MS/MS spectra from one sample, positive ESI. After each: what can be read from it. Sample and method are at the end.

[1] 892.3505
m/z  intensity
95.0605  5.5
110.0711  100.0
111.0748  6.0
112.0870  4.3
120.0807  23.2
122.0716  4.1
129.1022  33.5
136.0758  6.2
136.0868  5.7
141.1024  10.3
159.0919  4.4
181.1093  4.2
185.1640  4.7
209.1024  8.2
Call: Small ions: 141.1024 C7H13N2O+, 136.0758 C8H10NO+, 129.1022 C6H13N2O+, 120.0807 C8H10N+, 110.0711 C5H8N3+. Commonly read as 120.0807 (phenylalanine immonium), 110.0711 (histidine immonium), though other structures fit. Formula: undetermined. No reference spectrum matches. The spectrum may be mixed. It comes off at 17.4 min. Collision energy 50.

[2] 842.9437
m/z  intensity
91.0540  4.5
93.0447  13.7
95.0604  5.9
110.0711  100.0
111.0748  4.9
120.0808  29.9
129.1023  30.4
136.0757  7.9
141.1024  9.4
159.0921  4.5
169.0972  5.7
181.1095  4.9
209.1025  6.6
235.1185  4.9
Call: Small ions: 141.1024 C7H13N2O+, 129.1023 C6H13N2O+, 120.0808 C8H10N+, 110.0711 C5H8N3+, 93.0447 C5H5N2+. Commonly read as 120.0808 (phenylalanine immonium), 110.0711 (histidine immonium), though other structures fit. Formula: undetermined. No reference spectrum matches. The spectrum may be mixed. It comes off at 17.4 min. Collision energy 50.

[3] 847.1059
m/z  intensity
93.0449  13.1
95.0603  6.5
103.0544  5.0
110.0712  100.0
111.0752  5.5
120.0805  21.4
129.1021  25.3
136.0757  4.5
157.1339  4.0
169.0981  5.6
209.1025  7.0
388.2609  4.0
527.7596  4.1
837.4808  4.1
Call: Small ions: 129.1021 C6H13N2O+, 120.0805 C8H10N+, 110.0712 C5H8N3+, 95.0603 C5H7N2+, 93.0449 C5H5N2+. Commonly read as 120.0805 (phenylalanine immonium), 110.0712 (histidine immonium), though other structures fit. Formula: undetermined. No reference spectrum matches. The spectrum may be mixed. It comes off at 17.4 min. Collision energy 50.

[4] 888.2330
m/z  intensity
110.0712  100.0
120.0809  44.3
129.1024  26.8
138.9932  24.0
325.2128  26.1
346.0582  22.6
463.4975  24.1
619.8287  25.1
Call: Small ions: 129.1024 C6H13N2O+, 120.0809 C8H10N+, 110.0712 C5H8N3+. Commonly read as 120.0809 (phenylalanine immonium), 110.0712 (histidine immonium), though other structures fit. Formula: undetermined. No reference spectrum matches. The spectrum may be mixed. It comes off at 17.4 min. Collision energy 50.

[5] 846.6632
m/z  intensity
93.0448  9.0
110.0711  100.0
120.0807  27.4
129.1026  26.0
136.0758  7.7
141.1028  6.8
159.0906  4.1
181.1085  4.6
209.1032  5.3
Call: Small ions: 136.0758 C8H10NO+, 120.0807 C8H10N+, 110.0711 C5H8N3+, 93.0448 C5H5N2+. Commonly read as 120.0807 (phenylalanine immonium), 110.0711 (histidine immonium), though other structures fit. Formula: undetermined. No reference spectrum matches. The spectrum may be mixed. It comes off at 17.4 min. Collision energy 50.

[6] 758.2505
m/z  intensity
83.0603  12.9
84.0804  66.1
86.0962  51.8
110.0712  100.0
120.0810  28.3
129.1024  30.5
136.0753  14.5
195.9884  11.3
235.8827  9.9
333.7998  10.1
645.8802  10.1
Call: Small ions: 129.1024 C6H13N2O+, 120.0810 C8H10N+, 110.0712 C5H8N3+, 86.0962 C5H12N+, 84.0804 C5H10N+. Commonly read as 120.0810 (phenylalanine immonium), 110.0712 (histidine immonium), 86.0962 (leucine or isoleucine immonium), though other structures fit. Formula: undetermined. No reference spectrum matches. The spectrum may be mixed. It comes off at 17.4 min. Collision energy 50.

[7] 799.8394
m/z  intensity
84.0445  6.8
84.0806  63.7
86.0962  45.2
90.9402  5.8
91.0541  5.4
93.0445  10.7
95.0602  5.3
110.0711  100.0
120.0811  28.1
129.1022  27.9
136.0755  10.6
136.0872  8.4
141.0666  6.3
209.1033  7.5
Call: Small ions: 129.1022 C6H13N2O+, 120.0811 C8H10N+, 110.0711 C5H8N3+, 86.0962 C5H12N+, 84.0806 C5H10N+. Commonly read as 120.0811 (phenylalanine immonium), 110.0711 (histidine immonium), 86.0962 (leucine or isoleucine immonium), though other structures fit. Formula: undetermined. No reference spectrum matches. It comes off at 17.5 min. Collision energy 50.

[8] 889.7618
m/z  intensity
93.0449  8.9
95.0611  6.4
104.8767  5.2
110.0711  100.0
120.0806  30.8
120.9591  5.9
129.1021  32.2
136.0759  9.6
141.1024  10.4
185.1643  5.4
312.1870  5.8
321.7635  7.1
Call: Small ions: 141.1024 C7H13N2O+, 136.0759 C8H10NO+, 129.1021 C6H13N2O+, 120.0806 C8H10N+, 110.0711 C5H8N3+. Commonly read as 120.0806 (phenylalanine immonium), 110.0711 (histidine immonium), though other structures fit. Formula: undetermined. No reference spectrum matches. The spectrum may be mixed. It comes off at 17.5 min. Collision energy 50.

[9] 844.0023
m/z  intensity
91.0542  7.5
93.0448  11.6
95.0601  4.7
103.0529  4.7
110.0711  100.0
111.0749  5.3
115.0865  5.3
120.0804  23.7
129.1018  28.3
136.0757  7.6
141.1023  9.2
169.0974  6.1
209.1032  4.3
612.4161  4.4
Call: Small ions: 141.1023 C7H13N2O+, 129.1018 C6H13N2O+, 120.0804 C8H10N+, 110.0711 C5H8N3+, 93.0448 C5H5N2+. Commonly read as 120.0804 (phenylalanine immonium), 110.0711 (histidine immonium), though other structures fit. Formula: undetermined. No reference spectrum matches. The spectrum may be mixed. It comes off at 17.5 min. Collision energy 50.

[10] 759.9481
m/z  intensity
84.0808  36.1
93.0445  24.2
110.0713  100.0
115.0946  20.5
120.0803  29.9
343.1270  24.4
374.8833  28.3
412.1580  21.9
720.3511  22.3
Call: Small ions: 120.0803 C8H10N+, 110.0713 C5H8N3+, 93.0445 C5H5N2+, 84.0808 C5H10N+. Commonly read as 120.0803 (phenylalanine immonium), 110.0713 (histidine immonium), 84.0808 (lysine or pipecolate immonium), though other structures fit. Formula: undetermined. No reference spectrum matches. It comes off at 17.5 min. Collision energy 50.

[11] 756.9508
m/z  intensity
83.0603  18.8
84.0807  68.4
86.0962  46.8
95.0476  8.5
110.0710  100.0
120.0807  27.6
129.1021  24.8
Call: Small ions: 129.1021 C6H13N2O+, 120.0807 C8H10N+, 110.0710 C5H8N3+, 86.0962 C5H12N+, 84.0807 C5H10N+. Commonly read as 120.0807 (phenylalanine immonium), 110.0710 (histidine immonium), 86.0962 (leucine or isoleucine immonium), though other structures fit. Formula: undetermined. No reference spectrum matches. It comes off at 17.5 min. Collision energy 50.

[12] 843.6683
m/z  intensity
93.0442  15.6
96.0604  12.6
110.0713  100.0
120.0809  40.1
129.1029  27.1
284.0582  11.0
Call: Small ions: 120.0809 C8H10N+, 110.0713 C5H8N3+, 93.0442 C5H5N2+. Commonly read as 120.0809 (phenylalanine immonium), 110.0713 (histidine immonium), though other structures fit. Formula: undetermined. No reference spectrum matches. The spectrum may be mixed. It comes off at 17.5 min. Collision energy 50.

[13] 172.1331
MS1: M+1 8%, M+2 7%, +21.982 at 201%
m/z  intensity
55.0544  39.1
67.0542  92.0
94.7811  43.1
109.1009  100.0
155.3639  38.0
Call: Main product ions: 109.1009 C8H13+, 67.0542 C5H7+. The ion is C9H18NO2+. Confidence 1.00. It comes off at 17.7 min. Collision energy 50.

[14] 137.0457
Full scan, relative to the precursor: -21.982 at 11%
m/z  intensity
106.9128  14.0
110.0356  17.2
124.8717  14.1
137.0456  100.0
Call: Losses from the precursor: HCN to 110.0356. Tentative composition C5H5N4O+. It comes off at 17.8 min. Collision energy 50.

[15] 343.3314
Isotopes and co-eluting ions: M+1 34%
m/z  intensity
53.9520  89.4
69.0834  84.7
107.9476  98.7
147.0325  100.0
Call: Tentative composition C20H43N2O2+. Some main peaks are unassigned, so the spectrum may be mixed. It comes off at 17.9 min. Collision energy 50.

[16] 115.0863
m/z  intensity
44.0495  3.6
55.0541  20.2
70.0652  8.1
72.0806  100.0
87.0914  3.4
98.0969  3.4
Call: Losses from the precursor: HNCO to 72.0806. Fragment formulas: 72.0806 C4H10N+, 70.0652 C4H8N+, 55.0541 C4H7+. Likely formula C5H10N2O ([M+H]+, ion C5H11N2O+). Confidence 0.90. The spectrum may be mixed. It comes off at 18.2 min. Collision energy 50.

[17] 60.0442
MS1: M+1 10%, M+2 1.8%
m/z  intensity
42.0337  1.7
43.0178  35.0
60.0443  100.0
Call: Losses from the precursor: NH3 to 43.0178. Fragments: 43.0178 C2H3O+, 42.0337 C2H4N+. The ion is C2H6NO+. Likely class: Carboximidic acids and derivatives. Confidence 1.00. It comes off at 18.3 min. Collision energy 50.

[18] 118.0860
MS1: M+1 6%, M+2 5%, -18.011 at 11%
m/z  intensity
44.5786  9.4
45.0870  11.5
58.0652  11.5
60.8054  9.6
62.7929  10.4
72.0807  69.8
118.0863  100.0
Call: Losses from the precursor: CH2O2 to 72.0807, C2H4O2 to 58.0652. The ion is C5H12NO2+. A better scan would help confirm this. Confidence 0.98. It comes off at 19.2 min. Collision energy 50.

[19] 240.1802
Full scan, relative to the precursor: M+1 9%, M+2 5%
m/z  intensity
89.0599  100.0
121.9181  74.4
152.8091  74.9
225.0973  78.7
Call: Tentative composition C10H26NO5+. Some main peaks are unassigned, so the spectrum may be mixed. It comes off at 19.3 min. Collision energy 50.

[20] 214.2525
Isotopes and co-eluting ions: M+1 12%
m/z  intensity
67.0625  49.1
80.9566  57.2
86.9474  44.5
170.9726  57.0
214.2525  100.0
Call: Tentative composition C14H32N+. Some main peaks are unassigned, so the spectrum may be mixed. It comes off at 19.8 min. Collision energy 50.

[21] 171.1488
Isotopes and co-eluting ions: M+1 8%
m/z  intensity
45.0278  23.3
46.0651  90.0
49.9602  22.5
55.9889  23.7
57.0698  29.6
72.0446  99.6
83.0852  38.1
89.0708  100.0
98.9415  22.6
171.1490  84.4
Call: Fragment formulas: 89.0708 C3H9N2O+, 72.0446 C3H6NO+, 46.0651 C2H8N+. Likely 3-Cyclohexyl-1,1-dimethylurea, CN(C)C(=O)NC1CCCCC1 (C9H18N2O, [M+H]+). Likely class: Organic carbonic acids and derivatives. Confidence 0.88. It comes off at 19.9 min. Collision energy 50.
Structure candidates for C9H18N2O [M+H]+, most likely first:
- 3-Cyclohexyl-1,1-dimethylurea, CN(C)C(=O)NC1CCCCC1 (88%)
- none of these (12%)

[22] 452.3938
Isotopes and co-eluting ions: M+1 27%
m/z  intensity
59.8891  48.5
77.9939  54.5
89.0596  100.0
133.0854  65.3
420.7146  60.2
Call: Tentative composition C24H54NO6+. Confidence 0.56. It comes off at 19.9 min. Collision energy 50.
Structure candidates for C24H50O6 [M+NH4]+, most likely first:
- CCCCCCCCCCCCCCOCCOCCOCCOCCOCCO (28%)
- none of these (72%)

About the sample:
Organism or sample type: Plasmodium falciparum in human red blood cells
Acquired on: Thermo Orbitrap Exploris 240
Sample: dose: 41 µM; strain: PfD7-GFP; health: infected; time: 12 h; material: red blood cells; chromatography: HILIC; Atlantis Premier BEH Z-HILIC (100 x 2.1mm, 1.7um)
Dataset: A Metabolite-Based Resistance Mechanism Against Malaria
